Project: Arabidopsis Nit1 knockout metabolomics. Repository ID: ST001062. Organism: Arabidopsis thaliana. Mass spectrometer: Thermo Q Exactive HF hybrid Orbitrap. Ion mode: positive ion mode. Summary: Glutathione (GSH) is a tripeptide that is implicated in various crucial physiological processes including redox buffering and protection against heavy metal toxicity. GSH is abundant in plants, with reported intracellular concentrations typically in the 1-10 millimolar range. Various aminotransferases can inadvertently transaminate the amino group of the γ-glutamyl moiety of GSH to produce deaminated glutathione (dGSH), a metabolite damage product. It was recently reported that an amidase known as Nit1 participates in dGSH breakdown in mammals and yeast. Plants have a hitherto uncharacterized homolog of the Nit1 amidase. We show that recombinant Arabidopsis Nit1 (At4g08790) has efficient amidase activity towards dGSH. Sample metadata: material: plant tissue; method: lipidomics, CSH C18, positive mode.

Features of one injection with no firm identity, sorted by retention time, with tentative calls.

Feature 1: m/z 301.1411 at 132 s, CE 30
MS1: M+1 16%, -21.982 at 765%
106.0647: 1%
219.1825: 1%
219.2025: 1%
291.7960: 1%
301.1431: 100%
Composition C16H22NaO4+; not identified further. A better scan would help confirm this.

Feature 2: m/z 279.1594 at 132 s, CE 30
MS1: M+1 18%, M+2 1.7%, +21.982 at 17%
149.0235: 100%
[M+H]+ of C16H22O4; a weak lead is Dibutyl phthalate, CCCCOC(=O)c1ccccc1C(=O)OCCCC or something close to it. Confidence 0.52.
Peak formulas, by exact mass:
149.0235 C8H5O3+ loss of C8H18O
Chance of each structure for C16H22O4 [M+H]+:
Dibutyl phthalate, CCCCOC(=O)c1ccccc1C(=O)OCCCC (0.48)
Diisobutyl phthalate, CC(C)COC(=O)c1ccccc1C(=O)OCC(C)C (0.06)
Octyl hydrogen phthalate, CCCCCCCCOC(=O)c1ccccc1C(=O)O (0.05)
Butyl isobutyl phthalate, CCCCOC(=O)c1ccccc1C(=O)OCC(C)C (0.04)
none of these (0.37)

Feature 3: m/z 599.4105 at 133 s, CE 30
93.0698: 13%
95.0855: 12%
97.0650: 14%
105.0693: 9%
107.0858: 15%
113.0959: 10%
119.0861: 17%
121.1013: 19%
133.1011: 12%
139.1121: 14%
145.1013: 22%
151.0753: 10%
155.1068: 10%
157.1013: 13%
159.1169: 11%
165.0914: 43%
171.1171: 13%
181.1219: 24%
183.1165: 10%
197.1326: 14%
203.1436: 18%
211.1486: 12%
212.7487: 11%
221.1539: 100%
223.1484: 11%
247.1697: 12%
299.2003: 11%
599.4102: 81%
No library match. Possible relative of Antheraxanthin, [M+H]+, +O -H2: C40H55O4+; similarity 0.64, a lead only. No confident formula. Low-mass fragments fit 171.1171 C13H15+, 165.0914 C10H13O2+, 159.1169 C12H15+, 157.1013 C12H13+, 155.1068 C9H15O2+, 145.1013 C11H13+, 139.1121 C9H15O+, 133.1011 C10H13+, 121.1013 C9H13+, 119.0861 C9H11+, 113.0959 C7H13O+, 107.0858 C8H11+, 97.0650 C6H9O+, 95.0855 C7H11+, 93.0698 C7H9+.

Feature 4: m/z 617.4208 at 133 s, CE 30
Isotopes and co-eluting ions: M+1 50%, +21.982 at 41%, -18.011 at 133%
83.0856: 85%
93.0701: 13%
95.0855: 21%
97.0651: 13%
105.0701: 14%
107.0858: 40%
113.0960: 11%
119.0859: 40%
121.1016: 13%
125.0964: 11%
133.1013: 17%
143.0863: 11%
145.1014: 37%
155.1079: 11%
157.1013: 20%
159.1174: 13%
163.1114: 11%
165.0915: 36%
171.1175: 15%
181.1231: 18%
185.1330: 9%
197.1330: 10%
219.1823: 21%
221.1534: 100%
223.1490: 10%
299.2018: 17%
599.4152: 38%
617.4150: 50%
Likely formula C40H56O5 ([M+H]+, ion C40H57O5+). Confidence 0.85.
Peak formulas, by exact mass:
83.0856 C6H11+
93.0701 C7H9+
95.0855 C7H11+
97.0651 C6H9O+
105.0701 C8H9+
107.0858 C8H11+
113.0960 C7H13O+
119.0859 C9H11+
121.1016 C9H13+
125.0964 C8H13O+
133.1013 C10H13+
143.0863 C11H11+
145.1014 C11H13+
157.1013 C12H13+
159.1174 C12H15+
163.1114 C11H15O+
165.0915 C10H13O2+
171.1175 C13H15+
181.1231 C11H17O2+
185.1330 C14H17+
197.1330 C15H17+
221.1534 C14H21O2+
223.1490 C17H19+
299.2018 C20H27O2+
617.4150 C40H57O5+ (precursor)

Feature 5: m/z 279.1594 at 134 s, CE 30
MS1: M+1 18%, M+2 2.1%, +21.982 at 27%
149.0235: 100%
[M+H]+ of C16H22O4; a weak lead is Dibutyl phthalate, CCCCOC(=O)c1ccccc1C(=O)OCCCC or something close to it. Confidence 0.61.
Peak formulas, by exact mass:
149.0235 C8H5O3+ loss of C8H18O
Chance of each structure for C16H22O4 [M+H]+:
Dibutyl phthalate, CCCCOC(=O)c1ccccc1C(=O)OCCCC (0.47)
Octyl hydrogen phthalate, CCCCCCCCOC(=O)c1ccccc1C(=O)O (0.04)
Diisobutyl phthalate, CC(C)COC(=O)c1ccccc1C(=O)OCC(C)C (0.04)
none of these (0.45)

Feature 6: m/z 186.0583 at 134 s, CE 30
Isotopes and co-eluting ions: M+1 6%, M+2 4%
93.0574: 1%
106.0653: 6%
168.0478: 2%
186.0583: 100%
Best ion formula, uncertain: C8H12NO2S+. This spectrum alone may not be enough to confirm it. Confidence 0.73.
Peak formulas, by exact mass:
93.0574 C6H7N+•
106.0653 C7H8N+ loss of CH4O2S
168.0478 C8H10NOS+ loss of H2O
186.0583 C8H12NO2S+ (precursor)

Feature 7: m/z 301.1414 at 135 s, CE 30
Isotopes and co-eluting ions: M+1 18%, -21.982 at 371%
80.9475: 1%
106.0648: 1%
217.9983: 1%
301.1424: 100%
Composition C16H22NaO4+; not identified further. Another ion of the same compound would help confirm this.

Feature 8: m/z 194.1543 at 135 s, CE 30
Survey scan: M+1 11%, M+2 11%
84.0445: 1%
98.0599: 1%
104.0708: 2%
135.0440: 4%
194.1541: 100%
Best ion formula, uncertain: C12H20NO+. This spectrum alone may not be enough to confirm it.
